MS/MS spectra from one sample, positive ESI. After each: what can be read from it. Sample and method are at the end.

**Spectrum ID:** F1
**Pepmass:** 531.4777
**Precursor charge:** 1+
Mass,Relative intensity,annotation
57.0708,1290,C4H9+
71.0862,620,C5H11+
85.1018,524,C6H13+
107.0496,10000,C7H7O+
149.0598,5210,C9H9O2+
163.1119,1478,C11H15O+
167.0703,347,
Call: [M+H]+ of C35H62O3; probably Irganox 1076, CCCCCCCCCCCCCCCCCCOC(=O)CCc1cc(C(C)(C)C)c(O)c(C(C)(C)C)c1 or a near isomer. Class: Fatty Acyls. (p = 0.77). RT 1902 s.
Ranked candidates for C35H62O3 [M+H]+: Irganox 1076, CCCCCCCCCCCCCCCCCCOC(=O)CCc1cc(C(C)(C)C)c(O)c(C(C)(C)C)c1 0.77 | octadecyl 3-[3,5-di(butan-2-yl)-4-hydroxyphenyl]propanoate, CCCCCCCCCCCCCCCCCCOC(=O)CCc1cc(C(C)CC)c(O)c(C(C)CC)c1 0.04 | not listed 0.19

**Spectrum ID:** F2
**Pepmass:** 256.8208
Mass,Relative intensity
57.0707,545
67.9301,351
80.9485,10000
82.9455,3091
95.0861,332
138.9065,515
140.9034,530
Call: Likely inorganic or metal-containing ion. (p = 0.80). RT 1903 s.

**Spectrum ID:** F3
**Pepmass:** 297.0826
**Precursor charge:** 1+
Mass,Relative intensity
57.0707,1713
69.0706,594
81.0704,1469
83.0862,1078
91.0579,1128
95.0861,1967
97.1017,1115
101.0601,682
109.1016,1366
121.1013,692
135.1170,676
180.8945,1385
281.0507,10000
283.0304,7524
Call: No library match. Formula: undetermined. Fragments with one fitting formula: 101.0601 C5H9O2+, 95.0861 C7H11+, 83.0862 C6H11+, 81.0704 C6H9+, 69.0706 C5H9+. RT 1903 s.

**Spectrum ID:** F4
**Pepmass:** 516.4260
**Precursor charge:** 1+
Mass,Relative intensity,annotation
57.0707,6094,C4H9+
67.0550,938,C5H7+
71.0862,1382,C5H11+
81.0705,1064,C6H9+
83.0861,407,C6H11+
85.1018,901,C6H13+
95.0861,1687,C7H11+
109.1015,1804,C8H13+
127.1120,8521,C8H15O+
137.1326,551,C10H17+
155.1431,2898,C10H19O+
327.2529,6240,
355.2841,10000,
Call: Ion formula C29H58NO6+; adduct and structure open. Class: Glycerolipids. (p = 1.00). RT 1906 s.

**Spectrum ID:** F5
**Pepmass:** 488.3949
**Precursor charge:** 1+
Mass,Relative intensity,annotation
57.0708,5591,C4H9+
60.0816,546,
80.9485,831,
89.0603,543,
95.0860,523,C7H11+
109.1016,1482,C8H13+
127.1120,7749,C8H15O+
133.0861,588,
196.8658,500,
327.2529,10000,
Call: Tentative composition C27H54NO6+. RT 1906 s.

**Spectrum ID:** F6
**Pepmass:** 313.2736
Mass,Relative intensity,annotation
57.0707,7930,C4H9+
71.0862,5615,C5H11+
80.9485,4219,
81.0705,2181,C6H9+
83.0862,2573,C6H11+
85.1018,3660,C6H13+
91.0548,7856,C7H7+
95.0861,4414,C7H11+
109.1017,2983,C8H13+
142.1592,3479,
149.0235,3618,
172.1697,3677,
268.2635,8950,
313.2734,10000,C19H37O3+ (precursor)
Call: Ion formula C19H37O3+; adduct and structure open. (p = 1.00). RT 1906 s.

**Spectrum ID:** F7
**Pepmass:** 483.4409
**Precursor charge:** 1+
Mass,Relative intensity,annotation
55.0551,3987,C4H7+
57.0707,8711,C4H9+
69.0707,5244,C5H9+
71.0862,5981,C5H11+
75.0267,4617,
83.0861,7690,C6H11+
85.1018,5498,C6H13+
93.0372,9419,
97.1017,10000,C7H13+
101.0601,7231,C5H9O2+
111.0444,8228,C6H7O2+
125.0963,6304,C8H13O+
129.0548,4893,C6H9O3+
189.1122,3816,C9H17O4+
Call: Tentative composition C30H59O4+. (p = 0.53). RT 1909 s.

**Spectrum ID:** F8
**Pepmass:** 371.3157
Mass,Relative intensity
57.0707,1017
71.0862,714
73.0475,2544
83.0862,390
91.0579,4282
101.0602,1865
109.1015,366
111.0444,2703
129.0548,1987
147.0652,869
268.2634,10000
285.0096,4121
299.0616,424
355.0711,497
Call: C22H43O4+; most likely C22H42O4 as [M+H]+. No structure assigned. RT 1913 s.

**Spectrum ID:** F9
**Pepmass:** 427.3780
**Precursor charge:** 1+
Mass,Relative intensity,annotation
55.0551,1688,C4H7+
57.0707,4321,C4H9+
71.0862,4099,C5H11+
81.0704,2411,C6H9+
83.0861,2201,C6H11+
85.1017,1934,C6H13+
95.0860,2269,C7H11+
97.1017,1718,C7H13+
101.0602,8423,C5H9O2+
111.0444,9922,C6H7O2+
129.0548,6499,C6H9O3+
139.1119,2419,C9H15O+
203.1279,3809,C10H19O4+
324.3258,10000,
Call: C26H51O4+; most likely C26H50O4 as [M+H]+. No structure assigned. Class: Fatty Acyls. (p = 0.97). RT 1915 s.
Ranked candidates for C26H50O4 [M+H]+: bis(8-methylnonyl) hexanedioate, CC(C)CCCCCCCOC(=O)CCCCC(=O)OCCCCCCCC(C)C 0.06 | 1-O-hexadecyl 6-O-(2-methylpropyl) hexanedioate, CCCCCCCCCCCCCCCCOC(=O)CCCCC(=O)OCC(C)C 0.04 | not listed 0.90

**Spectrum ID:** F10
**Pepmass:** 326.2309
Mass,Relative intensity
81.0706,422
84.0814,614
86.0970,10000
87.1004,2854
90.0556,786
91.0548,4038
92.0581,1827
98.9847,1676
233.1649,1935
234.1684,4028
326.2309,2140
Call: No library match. Formula: undetermined. Fragments with one fitting formula: 91.0548 C7H7+, 90.0556 C3H8NO2+, 86.0970 C5H12N+, 84.0814 C5H10N+. Possible markers: 91.0548 (benzyl or tropylium), 86.0970 (leucine or isoleucine immonium). RT 1916 s.

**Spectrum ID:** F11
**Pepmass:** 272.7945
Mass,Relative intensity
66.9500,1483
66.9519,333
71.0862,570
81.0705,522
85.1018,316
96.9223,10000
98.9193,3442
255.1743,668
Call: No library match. Formula: undetermined. Fragments with one fitting formula: 71.0862 C5H11+. RT 1916 s.

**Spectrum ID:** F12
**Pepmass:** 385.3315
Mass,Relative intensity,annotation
57.0707,4641,C4H9+
71.0863,5884,C5H11+
81.0705,4475,C6H9+
83.0862,3489,C6H11+
87.0446,3560,C4H7O2+
95.0861,7334,C7H11+
101.0602,8696,C5H9O2+
109.1018,3525,C8H13+
111.0444,10000,C6H7O2+
115.0394,5366,C5H7O3+
129.0547,5391,C6H9O3+
159.1169,5596,C12H15+
324.3260,9360,
367.3359,7197,
Call: Tentatively 6-heptadecoxy-6-oxohexanoic acid, CCCCCCCCCCCCCCCCCOC(=O)CCCCC(=O)O or a related isomer (C23H44O4, [M+H]+). Class: Fatty Acyls. (p = 0.51). RT 1916 s.
Ranked candidates for C23H44O4 [M+H]+: 6-heptadecoxy-6-oxohexanoic acid, CCCCCCCCCCCCCCCCCOC(=O)CCCCC(=O)O 0.22 | 6-heptadecan-9-yloxy-6-oxohexanoic acid, CCCCCCCCC(CCCCCCCC)OC(=O)CCCCC(=O)O 0.06 | not listed 0.72

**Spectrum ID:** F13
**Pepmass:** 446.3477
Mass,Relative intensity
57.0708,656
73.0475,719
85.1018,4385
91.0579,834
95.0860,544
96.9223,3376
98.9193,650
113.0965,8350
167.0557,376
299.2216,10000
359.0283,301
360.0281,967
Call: Tentatively Triheptanoin, CCCCCCC(=O)OCC(COC(=O)CCCCCC)OC(=O)CCCCCC (C24H44O6, [M+NH4]+). RT 1922 s.

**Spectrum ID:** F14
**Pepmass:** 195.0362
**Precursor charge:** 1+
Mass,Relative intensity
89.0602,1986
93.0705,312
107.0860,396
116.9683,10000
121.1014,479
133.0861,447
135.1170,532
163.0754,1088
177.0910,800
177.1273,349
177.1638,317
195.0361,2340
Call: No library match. Formula: undetermined. RT 1923 s.

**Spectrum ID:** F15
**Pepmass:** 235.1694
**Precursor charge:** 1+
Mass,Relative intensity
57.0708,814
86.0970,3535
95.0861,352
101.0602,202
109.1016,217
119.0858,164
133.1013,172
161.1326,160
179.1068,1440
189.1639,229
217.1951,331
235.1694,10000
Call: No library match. Formula: undetermined. Losses from the precursor: C4H8 to 179.1068. Fragments with one fitting formula: 109.1016 C8H13+, 101.0602 C5H9O2+, 95.0861 C7H11+, 86.0970 C5H12N+. Possible markers: 86.0970 (leucine or isoleucine immonium). RT 1926 s.

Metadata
Organism listed for the study: Bathymodiolus antarcticus|1684310
Acquired on: Q Exactive
Preparation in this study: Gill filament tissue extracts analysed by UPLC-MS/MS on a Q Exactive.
Material: gill filament
Project: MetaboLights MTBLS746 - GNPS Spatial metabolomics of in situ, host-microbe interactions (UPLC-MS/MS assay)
Tags: GNPS Metabolomics MetaboLights
